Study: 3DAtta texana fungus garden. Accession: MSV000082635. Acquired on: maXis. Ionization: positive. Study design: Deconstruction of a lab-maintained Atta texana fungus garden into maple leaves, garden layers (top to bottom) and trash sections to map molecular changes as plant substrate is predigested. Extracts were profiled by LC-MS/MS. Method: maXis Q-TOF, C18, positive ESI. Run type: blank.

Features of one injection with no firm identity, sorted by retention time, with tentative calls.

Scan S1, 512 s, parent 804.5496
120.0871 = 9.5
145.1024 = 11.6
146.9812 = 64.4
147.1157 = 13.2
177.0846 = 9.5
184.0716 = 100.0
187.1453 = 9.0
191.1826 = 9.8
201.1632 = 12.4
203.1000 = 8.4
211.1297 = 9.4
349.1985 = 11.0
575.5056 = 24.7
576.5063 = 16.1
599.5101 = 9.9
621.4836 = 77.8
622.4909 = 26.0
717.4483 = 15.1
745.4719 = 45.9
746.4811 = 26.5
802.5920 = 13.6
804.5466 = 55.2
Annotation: Best ion formula, uncertain: C44H80NNaO8P+. Likely class: Glycerophospholipids. (p = 0.74).
Peak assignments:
146.9812 C2H5NaO4P+
147.1157 C11H15+
184.0716 C9H12O4+•
201.1632 C15H21+
211.1297 C10H20NaO3+
575.5056 C37H67O4+
599.5101 C34H73NaO4P+
717.4483 C39H67NaO8P+ (C5H13N lost)
745.4719 C41H71NaO8P+ (C3H9N lost)
746.4811 C41H72NaO8P+•
804.5466 C44H80NNaO8P+ precursor

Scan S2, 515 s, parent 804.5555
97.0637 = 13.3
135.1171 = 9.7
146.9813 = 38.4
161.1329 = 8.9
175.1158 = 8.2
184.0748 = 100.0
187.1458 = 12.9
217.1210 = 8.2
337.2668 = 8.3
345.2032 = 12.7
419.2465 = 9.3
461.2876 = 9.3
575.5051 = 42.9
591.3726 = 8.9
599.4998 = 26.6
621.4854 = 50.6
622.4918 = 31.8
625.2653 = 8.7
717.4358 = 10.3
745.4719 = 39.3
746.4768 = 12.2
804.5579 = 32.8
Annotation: Likely the lipid PC 38:7 (C46H78NO8P, [M+H]+). (p = 0.75).
Peak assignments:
97.0637 C6H9O+
135.1171 C10H15+
161.1329 C12H17+
184.0748 C12H10NO+
217.1210 C14H17O2+
345.2032 C14H34O7P+
599.4998 C39H67O4+
804.5579 C46H79NO8P+ precursor

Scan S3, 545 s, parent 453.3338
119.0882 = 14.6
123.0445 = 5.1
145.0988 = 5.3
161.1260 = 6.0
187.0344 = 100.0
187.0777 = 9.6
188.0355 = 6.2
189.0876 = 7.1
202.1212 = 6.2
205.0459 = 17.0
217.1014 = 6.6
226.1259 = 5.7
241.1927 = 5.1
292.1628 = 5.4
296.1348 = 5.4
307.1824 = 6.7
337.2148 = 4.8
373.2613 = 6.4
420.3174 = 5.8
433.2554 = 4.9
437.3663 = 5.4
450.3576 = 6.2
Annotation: Best ion formula, uncertain: C28H46NaO3+. This ion alone may not settle the call. Much of the strong signal is not assigned to this ion.

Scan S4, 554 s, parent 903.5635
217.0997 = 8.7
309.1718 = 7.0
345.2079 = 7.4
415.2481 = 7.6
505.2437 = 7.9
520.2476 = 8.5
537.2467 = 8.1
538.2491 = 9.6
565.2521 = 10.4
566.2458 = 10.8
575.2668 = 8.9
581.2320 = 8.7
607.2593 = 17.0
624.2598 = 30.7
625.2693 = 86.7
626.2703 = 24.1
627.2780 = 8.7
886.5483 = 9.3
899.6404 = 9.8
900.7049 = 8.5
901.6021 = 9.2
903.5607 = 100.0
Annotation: Best ion formula, uncertain: C55H75N4O7+. This spectrum alone may not be enough to confirm it.

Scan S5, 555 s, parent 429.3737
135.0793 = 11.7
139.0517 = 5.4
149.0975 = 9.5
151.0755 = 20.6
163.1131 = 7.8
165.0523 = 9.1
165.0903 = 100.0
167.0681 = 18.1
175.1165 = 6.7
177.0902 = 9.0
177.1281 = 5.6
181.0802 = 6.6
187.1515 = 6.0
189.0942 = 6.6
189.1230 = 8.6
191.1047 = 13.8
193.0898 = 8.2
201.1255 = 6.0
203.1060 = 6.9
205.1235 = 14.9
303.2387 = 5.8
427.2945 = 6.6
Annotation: Best ion formula, uncertain: C29H49O2+. (p = 0.81).
Peak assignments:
135.0793 C9H11O+
151.0755 C9H11O2+
165.0903 C10H13O2+
177.0902 C11H13O2+
177.1281 C12H17O+
203.1060 C13H15O2+

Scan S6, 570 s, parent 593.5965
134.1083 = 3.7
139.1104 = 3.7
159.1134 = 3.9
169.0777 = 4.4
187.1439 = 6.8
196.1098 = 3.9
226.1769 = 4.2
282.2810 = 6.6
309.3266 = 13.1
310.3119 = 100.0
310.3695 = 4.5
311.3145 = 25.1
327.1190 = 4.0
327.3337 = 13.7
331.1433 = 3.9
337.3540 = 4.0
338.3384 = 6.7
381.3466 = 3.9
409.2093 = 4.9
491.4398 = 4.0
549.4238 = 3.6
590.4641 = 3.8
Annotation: [M+H]+ of C38H76N2O2; a weak lead is CCCCCCCCCCCCCCCCCC(=O)NCCNC(=O)CCCCCCCCCCCCCCCCC or something close to it. Likely class: Fatty Acyls. A better scan would help confirm this. (p = 0.67).
Peak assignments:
187.1439 C9H19N2O2+
309.3266 C20H41N2+
310.3119 C20H40NO+
Ranked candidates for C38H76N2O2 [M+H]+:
CCCCCCCCCCCCCCCCCC(=O)NCCNC(=O)CCCCCCCCCCCCCCCCC 67%
none of these 33%

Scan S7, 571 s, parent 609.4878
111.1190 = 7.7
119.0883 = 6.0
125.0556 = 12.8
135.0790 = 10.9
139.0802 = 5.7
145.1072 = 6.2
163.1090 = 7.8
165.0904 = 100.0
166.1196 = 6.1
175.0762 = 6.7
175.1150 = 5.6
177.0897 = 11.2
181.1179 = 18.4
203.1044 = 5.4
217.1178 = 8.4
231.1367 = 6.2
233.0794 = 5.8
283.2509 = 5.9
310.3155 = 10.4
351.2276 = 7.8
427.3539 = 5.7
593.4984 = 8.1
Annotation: Best ion formula, uncertain: C40H65O4+. (p = 0.81).
Peak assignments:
165.0904 C10H13O2+
175.0762 C11H11O2+
177.0897 C11H13O2+
231.1367 C15H19O2+
233.0794 C13H13O4+
427.3539 C29H47O2+ (C11H18O2 lost)

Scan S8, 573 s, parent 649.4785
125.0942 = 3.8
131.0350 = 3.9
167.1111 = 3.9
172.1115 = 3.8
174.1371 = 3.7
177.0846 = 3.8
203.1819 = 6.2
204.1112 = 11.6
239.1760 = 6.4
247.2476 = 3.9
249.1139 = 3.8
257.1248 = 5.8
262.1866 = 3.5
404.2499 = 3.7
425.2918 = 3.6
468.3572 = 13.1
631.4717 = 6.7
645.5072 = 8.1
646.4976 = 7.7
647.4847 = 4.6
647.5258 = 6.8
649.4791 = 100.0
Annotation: Small ions: 172.1115 C12H14N+.

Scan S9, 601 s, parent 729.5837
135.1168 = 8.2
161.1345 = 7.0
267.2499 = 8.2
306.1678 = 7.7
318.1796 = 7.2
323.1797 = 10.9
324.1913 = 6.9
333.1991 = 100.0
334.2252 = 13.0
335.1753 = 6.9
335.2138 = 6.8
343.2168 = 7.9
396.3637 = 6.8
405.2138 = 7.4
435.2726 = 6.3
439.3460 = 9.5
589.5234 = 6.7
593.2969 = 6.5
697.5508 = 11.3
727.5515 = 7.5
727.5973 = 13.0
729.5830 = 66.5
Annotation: Small ions: 135.1168 C10H15+.

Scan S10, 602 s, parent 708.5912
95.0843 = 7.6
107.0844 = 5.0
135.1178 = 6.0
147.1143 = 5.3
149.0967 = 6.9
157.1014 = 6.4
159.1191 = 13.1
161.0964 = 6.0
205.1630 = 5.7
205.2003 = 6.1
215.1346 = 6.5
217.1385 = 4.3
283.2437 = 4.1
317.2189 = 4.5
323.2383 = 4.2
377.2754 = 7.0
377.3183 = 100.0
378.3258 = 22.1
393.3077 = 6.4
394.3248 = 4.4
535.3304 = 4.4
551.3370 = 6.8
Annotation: Small ions: 157.1014 C12H13+, 149.0967 C10H13O+.

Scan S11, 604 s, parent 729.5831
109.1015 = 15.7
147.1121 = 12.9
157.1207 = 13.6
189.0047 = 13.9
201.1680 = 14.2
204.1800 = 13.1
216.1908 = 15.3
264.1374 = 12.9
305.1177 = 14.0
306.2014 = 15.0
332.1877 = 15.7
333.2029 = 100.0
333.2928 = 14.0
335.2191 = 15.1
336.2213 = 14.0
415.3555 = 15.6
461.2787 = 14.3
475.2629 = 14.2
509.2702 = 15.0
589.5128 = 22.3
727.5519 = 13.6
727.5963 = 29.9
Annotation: Small ions: 147.1121 C6H15N2O2+, 109.1015 C8H13+.

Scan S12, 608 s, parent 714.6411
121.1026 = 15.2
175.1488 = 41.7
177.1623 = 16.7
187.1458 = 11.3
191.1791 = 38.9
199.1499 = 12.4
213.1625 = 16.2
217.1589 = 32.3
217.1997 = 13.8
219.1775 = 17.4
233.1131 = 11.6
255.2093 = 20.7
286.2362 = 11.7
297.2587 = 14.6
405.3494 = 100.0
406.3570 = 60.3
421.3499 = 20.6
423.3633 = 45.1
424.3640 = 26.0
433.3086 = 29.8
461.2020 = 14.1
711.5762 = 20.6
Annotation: Ion C46H84NO4+, likely [M+NH4]+ of C46H80O4; structure open. Much of the strong signal is not assigned to this ion.

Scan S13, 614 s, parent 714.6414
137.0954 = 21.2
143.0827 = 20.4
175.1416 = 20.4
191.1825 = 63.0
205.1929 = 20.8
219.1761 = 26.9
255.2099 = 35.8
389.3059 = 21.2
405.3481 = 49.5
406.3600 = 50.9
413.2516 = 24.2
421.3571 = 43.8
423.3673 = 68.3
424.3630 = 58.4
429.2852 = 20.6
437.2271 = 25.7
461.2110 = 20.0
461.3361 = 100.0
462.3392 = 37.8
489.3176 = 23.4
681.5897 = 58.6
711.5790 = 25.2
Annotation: Best ion formula, uncertain: C46H84NO4+. A better scan would help confirm this. Much of the strong signal is not assigned to this ion.

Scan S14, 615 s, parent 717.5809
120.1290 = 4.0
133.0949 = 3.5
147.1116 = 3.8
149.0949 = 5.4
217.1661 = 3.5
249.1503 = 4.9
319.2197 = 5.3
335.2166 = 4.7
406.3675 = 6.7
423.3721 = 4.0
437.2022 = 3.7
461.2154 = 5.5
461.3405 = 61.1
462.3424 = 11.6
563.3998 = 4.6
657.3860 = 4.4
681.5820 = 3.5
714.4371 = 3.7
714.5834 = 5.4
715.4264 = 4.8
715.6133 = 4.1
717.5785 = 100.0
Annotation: Best ion formula, uncertain: C46H78NaO4+. This ion alone may not settle the call. (p = 0.72).
Peak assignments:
149.0949 C10H13O+
335.2166 C18H32NaO4+
461.3405 C30H46NaO2+
717.5785 C46H78NaO4+ precursor

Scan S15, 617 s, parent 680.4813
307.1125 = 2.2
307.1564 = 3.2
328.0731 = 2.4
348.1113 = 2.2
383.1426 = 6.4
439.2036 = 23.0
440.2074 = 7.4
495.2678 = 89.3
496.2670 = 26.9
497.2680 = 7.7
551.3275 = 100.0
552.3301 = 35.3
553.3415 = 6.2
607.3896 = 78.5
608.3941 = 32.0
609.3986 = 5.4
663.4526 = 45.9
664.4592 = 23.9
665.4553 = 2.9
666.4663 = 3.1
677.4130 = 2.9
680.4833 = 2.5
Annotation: Likely Tris(2,4-di-tert-butylphenyl)phosphate, CC(C)(C)c1ccc(OP(=O)(Oc2ccc(C(C)(C)C)cc2C(C)(C)C)Oc2ccc(C(C)(C)C)cc2C(C)(C)C)c(C(C)(C)C)c1 (C42H63O4P, [M+NH4]+). Likely class: Organic phosphoric acids and derivatives. (p = 0.80).
Peak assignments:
439.2036 C26H32O4P+
495.2678 C30H40O4P+ (C12H27N lost)
551.3275 C34H48O4P+ (C8H19N lost)
553.3415 C34H50O4P+ (C8H17N lost)
607.3896 C38H56O4P+ (C4H11N lost)
663.4526 C42H64O4P+ (NH3 lost)
664.4592 C42H65O4P+•
680.4833 C42H67NO4P+ precursor
Ranked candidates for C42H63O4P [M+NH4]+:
Tris(2,4-di-tert-butylphenyl)phosphate, CC(C)(C)c1ccc(OP(=O)(Oc2ccc(C(C)(C)C)cc2C(C)(C)C)Oc2ccc(C(C)(C)C)cc2C(C)(C)C)c(C(C)(C)C)c1 80%
none of these 20%

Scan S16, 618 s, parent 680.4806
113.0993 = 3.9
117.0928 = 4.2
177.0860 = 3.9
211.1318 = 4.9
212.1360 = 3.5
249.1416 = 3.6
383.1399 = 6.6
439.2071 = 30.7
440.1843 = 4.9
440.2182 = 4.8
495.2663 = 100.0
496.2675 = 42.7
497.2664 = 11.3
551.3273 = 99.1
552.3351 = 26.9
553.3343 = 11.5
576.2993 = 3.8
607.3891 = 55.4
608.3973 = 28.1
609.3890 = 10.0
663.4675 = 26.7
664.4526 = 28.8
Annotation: Likely Tris(2,4-di-tert-butylphenyl)phosphate, CC(C)(C)c1ccc(OP(=O)(Oc2ccc(C(C)(C)C)cc2C(C)(C)C)Oc2ccc(C(C)(C)C)cc2C(C)(C)C)c(C(C)(C)C)c1 (C42H63O4P, [M+NH4]+). Likely class: Organic phosphoric acids and derivatives. (p = 0.77).
Peak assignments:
383.1399 C22H24O4P+
495.2663 C30H40O4P+ (C12H27N lost)
497.2664 C29H40NO4P+•
551.3273 C34H48O4P+ (C8H19N lost)
552.3351 C34H49O4P+•
607.3891 C38H56O4P+ (C4H11N lost)
608.3973 C38H57O4P+•
Ranked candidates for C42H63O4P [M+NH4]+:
Tris(2,4-di-tert-butylphenyl)phosphate, CC(C)(C)c1ccc(OP(=O)(Oc2ccc(C(C)(C)C)cc2C(C)(C)C)Oc2ccc(C(C)(C)C)cc2C(C)(C)C)c(C(C)(C)C)c1 77%
none of these 23%

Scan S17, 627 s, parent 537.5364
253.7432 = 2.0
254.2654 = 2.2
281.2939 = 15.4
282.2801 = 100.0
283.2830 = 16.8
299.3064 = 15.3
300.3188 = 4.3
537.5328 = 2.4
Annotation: Candidate ion formulas, none certain: C34H69N2O2+, score 0.34.

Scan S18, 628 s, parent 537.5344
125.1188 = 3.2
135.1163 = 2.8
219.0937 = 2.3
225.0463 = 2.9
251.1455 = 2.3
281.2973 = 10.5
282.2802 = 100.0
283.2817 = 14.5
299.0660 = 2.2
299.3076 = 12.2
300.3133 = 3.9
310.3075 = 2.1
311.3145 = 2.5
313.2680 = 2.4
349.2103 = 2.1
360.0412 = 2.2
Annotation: Candidate ion formulas, none certain: C34H69N2O2+, score 0.20.

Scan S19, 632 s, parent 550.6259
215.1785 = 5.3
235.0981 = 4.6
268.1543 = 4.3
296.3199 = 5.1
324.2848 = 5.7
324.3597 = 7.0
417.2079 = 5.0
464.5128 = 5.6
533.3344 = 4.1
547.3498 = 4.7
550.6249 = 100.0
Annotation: Best ion formula, uncertain: C38H80N+.

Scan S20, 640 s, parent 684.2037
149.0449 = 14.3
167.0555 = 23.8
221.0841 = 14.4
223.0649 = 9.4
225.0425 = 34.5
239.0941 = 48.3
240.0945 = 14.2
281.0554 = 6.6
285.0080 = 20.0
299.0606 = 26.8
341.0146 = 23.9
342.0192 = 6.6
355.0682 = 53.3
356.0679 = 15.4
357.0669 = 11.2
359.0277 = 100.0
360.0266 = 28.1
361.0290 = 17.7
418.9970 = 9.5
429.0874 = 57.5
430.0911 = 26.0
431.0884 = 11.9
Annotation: Likely siloxane background ion. (p = 0.95)

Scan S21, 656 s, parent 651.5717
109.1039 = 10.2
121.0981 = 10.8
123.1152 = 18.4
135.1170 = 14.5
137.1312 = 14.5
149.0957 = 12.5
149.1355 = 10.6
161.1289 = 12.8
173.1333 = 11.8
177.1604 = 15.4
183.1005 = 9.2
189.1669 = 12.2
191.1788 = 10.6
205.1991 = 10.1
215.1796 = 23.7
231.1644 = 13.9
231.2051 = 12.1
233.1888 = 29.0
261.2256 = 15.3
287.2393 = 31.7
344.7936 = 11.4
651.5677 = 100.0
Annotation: Small ions: 173.1333 C13H17+, 135.1170 C10H15+.

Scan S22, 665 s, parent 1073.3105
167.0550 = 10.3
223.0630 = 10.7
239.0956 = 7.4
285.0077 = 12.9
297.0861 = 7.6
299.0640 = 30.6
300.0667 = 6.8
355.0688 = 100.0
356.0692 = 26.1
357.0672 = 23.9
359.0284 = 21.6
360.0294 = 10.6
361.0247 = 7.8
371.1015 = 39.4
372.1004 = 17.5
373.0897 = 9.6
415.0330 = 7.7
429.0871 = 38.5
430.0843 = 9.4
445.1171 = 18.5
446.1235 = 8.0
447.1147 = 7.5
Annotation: Likely siloxane background ion. (p = 0.95)
